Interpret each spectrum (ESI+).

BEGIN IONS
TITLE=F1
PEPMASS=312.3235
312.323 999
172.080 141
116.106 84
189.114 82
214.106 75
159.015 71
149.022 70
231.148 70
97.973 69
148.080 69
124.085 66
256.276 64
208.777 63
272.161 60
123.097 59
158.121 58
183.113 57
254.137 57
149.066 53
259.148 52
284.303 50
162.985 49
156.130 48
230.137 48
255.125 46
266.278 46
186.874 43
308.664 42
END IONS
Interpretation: Ion formula probably C20H42NO+. This scan alone may not settle the call. Elutes at 10.1 min.

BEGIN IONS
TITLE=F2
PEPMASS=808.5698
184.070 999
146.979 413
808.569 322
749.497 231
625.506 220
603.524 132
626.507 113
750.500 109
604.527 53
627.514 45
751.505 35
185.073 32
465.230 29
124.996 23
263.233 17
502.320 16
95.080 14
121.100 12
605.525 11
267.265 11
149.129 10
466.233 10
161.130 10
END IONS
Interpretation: Ion formula probably C42H83NO11P+. This scan alone may not settle the call. Elutes at 10.1 min.
Assigned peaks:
627.514 = C37H71O7+ loss of C5H12NO4P
749.497 = C39H74O11P+ loss of C3H9N
808.569 = C42H83NO11P+ precursor

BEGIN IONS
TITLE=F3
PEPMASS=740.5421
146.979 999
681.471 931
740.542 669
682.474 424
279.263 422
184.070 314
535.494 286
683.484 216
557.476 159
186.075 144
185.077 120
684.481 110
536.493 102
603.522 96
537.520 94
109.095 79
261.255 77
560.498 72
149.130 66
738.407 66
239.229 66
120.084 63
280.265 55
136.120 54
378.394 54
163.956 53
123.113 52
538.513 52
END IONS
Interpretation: Neutral losses: C4H8 to 684.481, C3H9N to 681.471. Elutes at 10.2 min.

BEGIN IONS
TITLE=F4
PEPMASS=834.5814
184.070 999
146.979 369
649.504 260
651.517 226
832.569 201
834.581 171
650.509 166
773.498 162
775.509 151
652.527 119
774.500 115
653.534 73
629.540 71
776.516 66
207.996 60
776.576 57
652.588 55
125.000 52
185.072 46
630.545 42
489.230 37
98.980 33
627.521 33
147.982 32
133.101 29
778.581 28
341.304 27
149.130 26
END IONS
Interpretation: Ion formula probably C44H85NO11P+. This scan alone may not settle the call. Elutes at 10.2 min.
Assigned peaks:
125.000 = C2H6O4P+
630.545 = C40H72NO4+
649.504 = C39H69O7+ loss of C5H16NO4P
651.517 = C39H71O7+ loss of C5H14NO4P
775.509 = C41H76O11P+ loss of C3H9N
776.576 = C42H83NO9P+ loss of C2H2O2
834.581 = C44H85NO11P+ precursor

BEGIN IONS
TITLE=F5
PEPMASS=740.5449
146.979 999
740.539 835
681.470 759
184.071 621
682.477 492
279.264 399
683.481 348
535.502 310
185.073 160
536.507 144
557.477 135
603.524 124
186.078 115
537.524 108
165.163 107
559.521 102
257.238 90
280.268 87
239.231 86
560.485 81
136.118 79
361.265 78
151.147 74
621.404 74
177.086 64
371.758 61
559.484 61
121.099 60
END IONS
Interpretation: Neutral losses: C3H9N to 681.470. By mass alone: 165.163 C12H21+, 151.147 C11H19+. Elutes at 10.2 min.

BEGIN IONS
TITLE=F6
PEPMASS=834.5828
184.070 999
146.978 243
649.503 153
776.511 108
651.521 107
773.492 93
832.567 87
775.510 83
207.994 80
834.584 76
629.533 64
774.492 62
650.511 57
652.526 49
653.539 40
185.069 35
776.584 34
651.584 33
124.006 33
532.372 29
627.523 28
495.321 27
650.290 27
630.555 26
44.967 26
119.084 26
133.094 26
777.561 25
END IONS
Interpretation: Ion formula probably C44H85NO11P+. This scan alone may not settle the call. Elutes at 10.3 min.

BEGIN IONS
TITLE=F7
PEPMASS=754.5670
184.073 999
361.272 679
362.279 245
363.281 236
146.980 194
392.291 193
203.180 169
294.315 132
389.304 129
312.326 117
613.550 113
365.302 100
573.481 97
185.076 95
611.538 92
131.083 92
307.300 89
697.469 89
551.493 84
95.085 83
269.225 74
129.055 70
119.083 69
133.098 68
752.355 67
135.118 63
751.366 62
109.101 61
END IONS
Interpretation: Ion formula probably C43H81NO7P+. Elutes at 10.6 min.
Assigned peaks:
95.085 = C7H11+
109.101 = C8H13+
129.055 = C6H9O3+
203.180 = C15H23+
269.225 = C20H29+
294.315 = C20H40N+
307.300 = C21H39O+
312.326 = C20H42NO+
361.272 = C23H37O3+
365.302 = C23H41O3+
389.304 = C25H41O3+
611.538 = C41H71O3+ loss of C2H10NO4P
613.550 = C41H73O3+ loss of C2H8NO4P

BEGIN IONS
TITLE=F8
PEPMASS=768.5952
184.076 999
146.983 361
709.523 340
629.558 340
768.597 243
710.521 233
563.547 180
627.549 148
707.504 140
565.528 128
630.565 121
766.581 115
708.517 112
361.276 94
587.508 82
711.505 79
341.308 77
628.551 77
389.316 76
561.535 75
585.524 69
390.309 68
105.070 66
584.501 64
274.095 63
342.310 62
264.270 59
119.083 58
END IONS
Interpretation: Ion formula probably C44H83NO7P+. This scan alone may not settle the call. Elutes at 11.0 min.
Assigned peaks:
105.070 = C8H9+
146.983 = C4H4O4P+
390.309 = C21H45NO3P+
563.547 = C41H71+
565.528 = C40H69O+
584.501 = C38H66NO3+ loss of C6H17O4P
629.558 = C38H78O4P+ loss of C6H5NO3

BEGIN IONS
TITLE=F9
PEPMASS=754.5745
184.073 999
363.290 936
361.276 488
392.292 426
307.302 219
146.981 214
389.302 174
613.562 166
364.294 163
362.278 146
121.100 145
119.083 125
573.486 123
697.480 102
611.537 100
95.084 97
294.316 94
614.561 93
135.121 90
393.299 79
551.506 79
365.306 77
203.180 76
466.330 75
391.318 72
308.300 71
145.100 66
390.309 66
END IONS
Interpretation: Ion formula probably C43H81NO7P+. Elutes at 11.0 min.
Assigned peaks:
95.084 = C7H11+
121.100 = C9H13+
145.100 = C11H13+
203.180 = C15H23+
294.316 = C20H40N+
389.302 = C25H41O3+
390.309 = C21H45NO3P+
391.318 = C25H43O3+
393.299 = C24H41O4+
466.330 = C23H49NO6P+
573.486 = C37H65O4+ loss of C6H16NO3P
611.537 = C41H71O3+ loss of C2H10NO4P
613.562 = C38H78O3P+ loss of C5H3NO4
614.561 = C37H77NO3P+ loss of C6H4O4

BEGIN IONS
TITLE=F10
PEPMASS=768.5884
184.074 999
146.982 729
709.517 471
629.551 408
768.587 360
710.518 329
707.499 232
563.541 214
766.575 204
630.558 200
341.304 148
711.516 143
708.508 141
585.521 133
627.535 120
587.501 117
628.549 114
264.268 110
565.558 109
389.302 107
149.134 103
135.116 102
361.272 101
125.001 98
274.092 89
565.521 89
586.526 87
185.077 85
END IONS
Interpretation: A weak lead: PC O-36:4, C44H82NO7P, [M+H]+. Elutes at 11.0 min.
Assigned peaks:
135.116 = C10H15+
146.982 = C4H4O4P+
264.268 = C18H34N+
341.304 = C21H41O3+
361.272 = C23H37O3+
389.302 = C25H41O3+
585.521 = C39H69O3+ loss of C5H14NO4P
586.526 = C35H73NO3P+ loss of C9H10O4
587.501 = C38H67O4+ loss of C6H16NO3P
627.535 = C41H71O4+ loss of C3H12NO3P
629.551 = C41H73O4+ loss of C3H10NO3P
709.517 = C41H74O7P+ loss of C3H9N
768.587 = C44H83NO7P+ precursor

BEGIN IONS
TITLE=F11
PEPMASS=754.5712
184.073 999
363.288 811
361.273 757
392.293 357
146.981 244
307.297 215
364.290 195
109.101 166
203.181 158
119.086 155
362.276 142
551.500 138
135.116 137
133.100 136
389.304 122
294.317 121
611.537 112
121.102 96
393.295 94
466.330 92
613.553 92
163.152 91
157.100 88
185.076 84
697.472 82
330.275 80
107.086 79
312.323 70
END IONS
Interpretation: Ion formula probably C43H81NO7P+. Elutes at 11.0 min.
Assigned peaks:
107.086 = C8H11+
109.101 = C8H13+
119.086 = C9H11+
121.102 = C9H13+
133.100 = C10H13+
135.116 = C10H15+
157.100 = C12H13+
307.297 = C21H39O+
312.323 = C20H42NO+
361.273 = C23H37O3+
363.288 = C23H39O3+
389.304 = C25H41O3+
466.330 = C23H49NO6P+
551.500 = C35H67O4+
611.537 = C41H71O3+ loss of C2H10NO4P
613.553 = C41H73O3+ loss of C2H8NO4P

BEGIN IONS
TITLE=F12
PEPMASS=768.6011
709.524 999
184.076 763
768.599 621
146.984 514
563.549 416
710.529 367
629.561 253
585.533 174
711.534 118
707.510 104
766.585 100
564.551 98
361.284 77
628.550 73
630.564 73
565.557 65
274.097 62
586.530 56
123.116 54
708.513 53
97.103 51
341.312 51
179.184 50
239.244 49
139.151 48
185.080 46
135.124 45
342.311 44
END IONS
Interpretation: Neutral losses: C3H9N to 709.524. By mass alone: 123.116 C9H15+. Elutes at 11.2 min.

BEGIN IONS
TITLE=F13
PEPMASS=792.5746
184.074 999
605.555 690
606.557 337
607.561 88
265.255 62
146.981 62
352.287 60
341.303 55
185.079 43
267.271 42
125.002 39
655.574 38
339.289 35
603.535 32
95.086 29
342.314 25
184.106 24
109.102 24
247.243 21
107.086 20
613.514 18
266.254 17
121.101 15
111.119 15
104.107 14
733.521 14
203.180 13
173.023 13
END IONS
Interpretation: Ion formula probably C42H83NO10P+. This spectrum alone may not be enough to confirm it. Elutes at 11.6 min.
Assigned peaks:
341.303 = C21H41O3+
605.555 = C36H78O4P+ loss of C6H5NO6

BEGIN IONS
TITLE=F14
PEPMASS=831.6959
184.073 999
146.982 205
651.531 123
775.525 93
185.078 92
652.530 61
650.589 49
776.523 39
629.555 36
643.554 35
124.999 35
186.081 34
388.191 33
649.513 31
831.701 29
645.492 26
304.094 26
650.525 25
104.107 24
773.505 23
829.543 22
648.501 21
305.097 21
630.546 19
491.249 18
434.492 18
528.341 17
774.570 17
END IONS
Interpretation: Ion formula probably C47H96N2O7P+. Elutes at 11.7 min.
Assigned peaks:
651.531 = C36H76O7P+ loss of C11H20N2

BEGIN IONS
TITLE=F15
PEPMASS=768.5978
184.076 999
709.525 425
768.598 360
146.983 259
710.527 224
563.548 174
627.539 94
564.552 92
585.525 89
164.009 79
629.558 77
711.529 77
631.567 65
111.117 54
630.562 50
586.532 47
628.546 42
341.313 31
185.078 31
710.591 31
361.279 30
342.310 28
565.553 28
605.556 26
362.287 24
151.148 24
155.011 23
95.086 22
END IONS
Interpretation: Neutral losses: C3H9N to 709.525. By mass alone: 111.117 C8H15+. Elutes at 11.7 min.

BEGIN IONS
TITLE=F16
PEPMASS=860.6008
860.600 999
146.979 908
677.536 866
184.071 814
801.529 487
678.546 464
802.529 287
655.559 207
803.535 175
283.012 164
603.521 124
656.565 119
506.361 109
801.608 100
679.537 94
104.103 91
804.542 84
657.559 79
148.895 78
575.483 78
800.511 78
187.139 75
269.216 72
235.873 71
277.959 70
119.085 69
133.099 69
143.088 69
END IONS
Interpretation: Ion formula probably C46H87NO11P+. Elutes at 11.9 min.
Assigned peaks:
119.085 = C9H11+
133.099 = C10H13+
283.012 = C15H8O4P+
506.361 = C26H53NO6P+
575.483 = C33H67O7+
656.565 = C39H79NO4P+
801.529 = C43H78O11P+ loss of C3H9N
803.535 = C43H80O11P+ loss of C3H7N
860.600 = C46H87NO11P+ precursor

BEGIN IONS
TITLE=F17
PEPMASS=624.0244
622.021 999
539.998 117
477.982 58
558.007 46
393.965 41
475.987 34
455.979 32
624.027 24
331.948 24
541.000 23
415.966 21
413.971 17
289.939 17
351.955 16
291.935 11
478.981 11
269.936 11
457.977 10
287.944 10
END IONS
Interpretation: Likely inorganic or metal-containing ion. This scan alone may not settle the call. Elutes at 11.9 min.

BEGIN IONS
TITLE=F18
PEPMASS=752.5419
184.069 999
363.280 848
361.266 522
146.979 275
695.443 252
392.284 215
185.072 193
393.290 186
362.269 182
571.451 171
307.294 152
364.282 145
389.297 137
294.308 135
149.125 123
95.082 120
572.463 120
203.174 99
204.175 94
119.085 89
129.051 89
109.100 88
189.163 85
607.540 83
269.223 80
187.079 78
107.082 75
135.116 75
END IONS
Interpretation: Ion formula probably C39H79NO10P+. This scan alone may not settle the call. Elutes at 12.0 min.
Assigned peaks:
109.100 = C8H13+
119.085 = C9H11+
135.116 = C10H15+
189.163 = C14H21+
204.175 = C14H22N+
571.451 = C33H63O7+ loss of C6H16NO3P
572.463 = C36H62NO4+ loss of C3H17O6P
607.540 = C35H76O5P+ loss of C4H3NO5

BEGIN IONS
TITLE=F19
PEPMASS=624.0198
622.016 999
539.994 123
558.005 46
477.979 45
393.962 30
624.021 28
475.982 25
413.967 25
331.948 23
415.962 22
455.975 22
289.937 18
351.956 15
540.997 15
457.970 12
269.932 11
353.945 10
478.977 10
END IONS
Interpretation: Likely inorganic or metal-containing ion. Elutes at 12.0 min.

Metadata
Organism or sample type: Homo sapiens
Instrument: maXis
This injection: method: organic extract, maXis; material: gastrointestinal mucosal biopsy or stool
Title: Human dataset
Repository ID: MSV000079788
